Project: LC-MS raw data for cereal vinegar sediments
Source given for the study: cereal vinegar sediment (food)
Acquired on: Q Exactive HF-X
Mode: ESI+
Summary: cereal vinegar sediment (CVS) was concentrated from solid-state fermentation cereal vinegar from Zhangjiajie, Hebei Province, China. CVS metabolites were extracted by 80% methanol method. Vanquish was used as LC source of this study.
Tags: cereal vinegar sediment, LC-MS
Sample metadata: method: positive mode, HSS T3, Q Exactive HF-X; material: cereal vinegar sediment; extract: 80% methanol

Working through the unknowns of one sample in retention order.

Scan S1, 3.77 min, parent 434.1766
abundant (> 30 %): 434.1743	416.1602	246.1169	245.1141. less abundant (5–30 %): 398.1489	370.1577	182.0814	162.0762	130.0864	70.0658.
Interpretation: Low-mass fragments fit 130.0864 C6H12NO2+, 70.0658 C4H8N+. Commonly read as 70.0658 (proline immonium), though other structures fit.

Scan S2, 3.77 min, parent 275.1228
abundant (> 30 %): 275.1233 [C11H19N2O6+ precursor]	257.1125	239.0727	230.1394	138.0553 [C7H8NO2+]	131.0539	130.0503 [C5H8NO3+]	126.0555 [C6H8NO2+]	97.0291 [C5H5O2+]	84.0452 [C4H6NO+].
Interpretation: Best ion formula, uncertain: C11H19N2O6+. Confidence 0.75.

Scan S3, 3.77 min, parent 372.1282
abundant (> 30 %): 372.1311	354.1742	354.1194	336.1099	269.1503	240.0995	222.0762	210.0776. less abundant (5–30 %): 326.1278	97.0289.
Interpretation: Neutral losses: H2O to 354.1194, 2 H2O to 336.1099, C6H10O5 to 210.0776. Low-mass fragments fit 97.0289 C5H5O2+.

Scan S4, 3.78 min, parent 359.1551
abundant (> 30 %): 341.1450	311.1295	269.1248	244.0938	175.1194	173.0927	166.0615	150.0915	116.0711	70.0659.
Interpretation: Formula candidates: C16H28N2O3PS+ (65% of fragment height). Low-mass fragments fit 173.0927 C7H13N2O3+, 150.0915 C9H12NO+, 116.0711 C5H10NO2+, 70.0659 C4H8N+. Commonly read as 70.0659 (proline immonium), though other structures fit.

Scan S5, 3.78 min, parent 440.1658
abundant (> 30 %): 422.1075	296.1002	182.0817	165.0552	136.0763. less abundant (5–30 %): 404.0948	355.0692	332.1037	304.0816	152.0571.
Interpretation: C19H26N3O9+; most likely C19H25N3O9 as [M+H]+. No structure assigned.

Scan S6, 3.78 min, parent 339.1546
abundant (> 30 %): 339.1558 [C16H23N2O6+ precursor]. less abundant (5–30 %): 321.1424	321.1084	249.1230	237.1236 [C12H17N2O3+]	216.0656	199.1078 [C9H15N2O3+]	123.0445 [C7H7O2+]	110.0717	70.0658 [C4H8N+].
Interpretation: Best ion formula, uncertain: C16H23N2O6+. This ion alone may not settle the call. Confidence 0.71.

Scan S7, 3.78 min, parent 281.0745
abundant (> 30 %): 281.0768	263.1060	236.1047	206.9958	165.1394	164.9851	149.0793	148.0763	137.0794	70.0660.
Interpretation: Best ion formula, uncertain: C10H14N2NaO6+. This ion alone may not settle the call.

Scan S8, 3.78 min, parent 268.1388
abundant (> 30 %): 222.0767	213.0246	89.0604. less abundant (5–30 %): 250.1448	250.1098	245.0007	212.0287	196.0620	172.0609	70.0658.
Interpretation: Best ion formula, uncertain: C10H22NO7+.

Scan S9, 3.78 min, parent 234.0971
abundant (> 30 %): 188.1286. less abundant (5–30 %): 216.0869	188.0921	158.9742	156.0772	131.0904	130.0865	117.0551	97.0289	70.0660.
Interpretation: Best ion formula, uncertain: C9H16NO6+.

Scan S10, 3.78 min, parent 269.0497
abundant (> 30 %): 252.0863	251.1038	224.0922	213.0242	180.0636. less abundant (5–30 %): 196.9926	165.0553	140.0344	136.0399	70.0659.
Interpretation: Unassigned.

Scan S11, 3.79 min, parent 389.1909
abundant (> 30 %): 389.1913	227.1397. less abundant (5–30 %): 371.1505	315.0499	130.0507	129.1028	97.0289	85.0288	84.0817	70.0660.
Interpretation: Neutral losses: C6H10O5 to 227.1397. Low-mass fragments fit 130.0507 C5H8NO3+, 129.1028 C6H13N2O+, 97.0289 C5H5O2+, 85.0288 C4H5O2+.

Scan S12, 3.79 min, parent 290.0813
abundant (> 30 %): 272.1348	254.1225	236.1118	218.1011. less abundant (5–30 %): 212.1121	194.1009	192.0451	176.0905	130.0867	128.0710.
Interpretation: Low-mass fragments fit 130.0867 C6H12NO2+, 128.0710 C6H10NO2+.

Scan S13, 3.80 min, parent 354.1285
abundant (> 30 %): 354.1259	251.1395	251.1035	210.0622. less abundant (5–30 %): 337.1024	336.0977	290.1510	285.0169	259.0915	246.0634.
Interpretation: Formula candidates: C15H20N3O7+ (63% of fragment height).

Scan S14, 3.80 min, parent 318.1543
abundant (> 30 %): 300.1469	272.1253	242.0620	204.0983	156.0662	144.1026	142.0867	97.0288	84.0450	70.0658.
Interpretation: Low-mass fragments fit 156.0662 C7H10NO3+, 144.1026 C7H14NO2+, 142.0867 C7H12NO2+, 97.0288 C5H5O2+, 84.0450 C4H6NO+, 70.0658 C4H8N+. Commonly read as 84.0450 (glutamate or glutamine fragment), 70.0658 (proline immonium), though other structures fit.

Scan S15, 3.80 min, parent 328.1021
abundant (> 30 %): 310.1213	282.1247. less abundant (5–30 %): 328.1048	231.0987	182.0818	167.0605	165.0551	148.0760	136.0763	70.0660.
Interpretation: Low-mass fragments fit 136.0763 C8H10NO+. Commonly read as 136.0763 (tyrosine immonium), though other structures fit.

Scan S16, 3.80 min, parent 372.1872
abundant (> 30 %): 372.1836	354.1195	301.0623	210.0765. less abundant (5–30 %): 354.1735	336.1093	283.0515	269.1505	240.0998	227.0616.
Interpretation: No confident match or formula.

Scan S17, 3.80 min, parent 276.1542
abundant (> 30 %): 258.1342	230.1396	173.1291 [C8H17N2O2+]	138.0554 [C7H8NO2+]	126.0555 [C6H8NO2+]	86.0972 [C5H12N+]	84.0451 [C4H6NO+]. less abundant (5–30 %): 212.1287	186.1132 [C9H16NO3+ (C2H6N2O2 lost)]	160.0060.
Interpretation: Best ion formula, uncertain: C11H22N3O5+. Confidence 0.53.

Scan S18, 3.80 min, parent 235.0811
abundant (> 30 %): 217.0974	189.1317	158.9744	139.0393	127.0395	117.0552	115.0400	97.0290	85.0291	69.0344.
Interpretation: Low-mass fragments fit 127.0395 C6H7O3+, 117.0552 C5H9O3+, 115.0400 C5H7O3+, 97.0290 C5H5O2+, 85.0291 C4H5O2+.

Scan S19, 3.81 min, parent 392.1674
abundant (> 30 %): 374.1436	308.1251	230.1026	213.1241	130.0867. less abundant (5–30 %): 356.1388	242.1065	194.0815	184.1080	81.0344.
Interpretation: Low-mass fragments fit 130.0867 C6H12NO2+.

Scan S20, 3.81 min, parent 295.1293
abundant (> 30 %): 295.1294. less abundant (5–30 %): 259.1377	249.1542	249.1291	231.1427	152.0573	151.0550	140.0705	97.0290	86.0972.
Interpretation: Low-mass fragments fit 97.0290 C5H5O2+, 86.0972 C5H12N+. Commonly read as 86.0972 (leucine or isoleucine immonium), though other structures fit.

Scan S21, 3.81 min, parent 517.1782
abundant (> 30 %): 270.0962	259.0930 [C10H15N2O6+]	241.0829 [C10H13N2O5+]	148.0607 [C5H10NO4+]	130.0505 [C5H8NO3+]	84.0451 [C4H6NO+]. less abundant (5–30 %): 391.1832	347.1559	213.0877 [C9H13N2O4+]	195.0772 [C9H11N2O3+].
Interpretation: Best ion formula, uncertain: C20H29N4O12+. Confidence 0.80.

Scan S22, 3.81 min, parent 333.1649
abundant (> 30 %): 315.1577	315.1201	273.1091 [C11H17N2O6+ (C3H8O lost)]	267.1346 [C13H19N2O4+ (CH6O3 lost)]	255.0979 [C11H15N2O5+ (C3H10O2 lost)]	189.1238 [C8H17N2O3+]	170.0819 [C8H12NO3+]	168.0661 [C8H10NO3+]	154.0869 [C8H12NO2+]	118.0869 [C5H12NO2+].
Interpretation: Best ion formula, uncertain: C14H25N2O7+. Confidence 0.54.

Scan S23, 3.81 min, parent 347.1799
abundant (> 30 %): 329.1381	311.1613 [C15H23N2O5+ (2 H2O lost)]	311.1232	263.1393 [C14H19N2O3+ (CH8O4 lost)]	185.1290 [C9H17N2O2+]. less abundant (5–30 %): 301.1403 [C13H21N2O6+ (C2H6O lost)]	287.1254 [C12H19N2O6+ (C3H8O lost)]	269.1139 [C12H17N2O5+ (C3H10O2 lost)]	168.0656 [C8H10NO3+]	86.0972 [C5H12N+].
Interpretation: Best ion formula, uncertain: C15H27N2O7+. Confidence 0.56.

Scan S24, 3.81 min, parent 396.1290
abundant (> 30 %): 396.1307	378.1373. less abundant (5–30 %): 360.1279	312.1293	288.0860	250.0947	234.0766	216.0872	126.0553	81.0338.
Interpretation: Neutral losses: C6H10O5 to 234.0766. Low-mass fragments fit 126.0553 C6H8NO2+, 81.0338 C5H5O+.

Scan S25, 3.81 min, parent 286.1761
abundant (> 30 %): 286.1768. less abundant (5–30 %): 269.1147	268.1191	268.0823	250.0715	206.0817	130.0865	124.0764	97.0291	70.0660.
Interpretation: Low-mass fragments fit 130.0865 C6H12NO2+, 124.0764 C7H10NO+, 97.0291 C5H5O2+.

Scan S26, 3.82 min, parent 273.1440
abundant (> 30 %): 273.1459 [C12H21N2O5+ precursor]	130.0503 [C5H8NO3+]. less abundant (5–30 %): 256.0822	238.0715	226.0717	192.0656 [C10H10NO3+ (C2H11NO2 lost)]	183.1135 [C9H15N2O2+ (C3H6O3 lost)]	142.0503 [C6H8NO3+]	111.0923 [C6H11N2+]	97.0291 [C5H5O2+].
Interpretation: Best ion formula, uncertain: C12H21N2O5+. This ion alone may not settle the call. Confidence 0.89.

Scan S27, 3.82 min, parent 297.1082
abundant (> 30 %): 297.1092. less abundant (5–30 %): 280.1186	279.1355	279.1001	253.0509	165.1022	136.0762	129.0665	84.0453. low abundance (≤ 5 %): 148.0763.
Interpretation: Neutral losses: H2O to 279.1001. Low-mass fragments fit 136.0762 C8H10NO+, 129.0665 C5H9N2O2+, 84.0453 C4H6NO+. Commonly read as 136.0762 (tyrosine immonium), 84.0453 (glutamate or glutamine fragment), though other structures fit.

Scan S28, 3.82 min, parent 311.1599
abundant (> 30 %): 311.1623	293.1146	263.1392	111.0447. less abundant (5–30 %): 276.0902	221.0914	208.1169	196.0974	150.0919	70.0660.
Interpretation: Low-mass fragments fit 150.0919 C9H12NO+, 111.0447 C6H7O2+.

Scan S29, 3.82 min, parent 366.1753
abundant (> 30 %): 348.1696	278.1252 [C11H20NO7+ (C4H8O2 lost)]	262.1287 [C11H20NO6+]	260.1122	253.0934 [C9H17O8+]	246.0744 [C10H14O7+•]	244.1189 [C11H18NO5+]	204.0638	192.0655 [C10H10NO3+]	84.0449 [C4H6NO+].
Interpretation: Best ion formula, uncertain: C15H28NO9+. Confidence 0.82.

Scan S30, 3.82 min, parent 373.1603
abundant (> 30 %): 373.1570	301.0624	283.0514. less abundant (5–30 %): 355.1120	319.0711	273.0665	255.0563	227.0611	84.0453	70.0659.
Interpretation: Low-mass fragments fit 84.0453 C4H6NO+, 70.0659 C4H8N+.
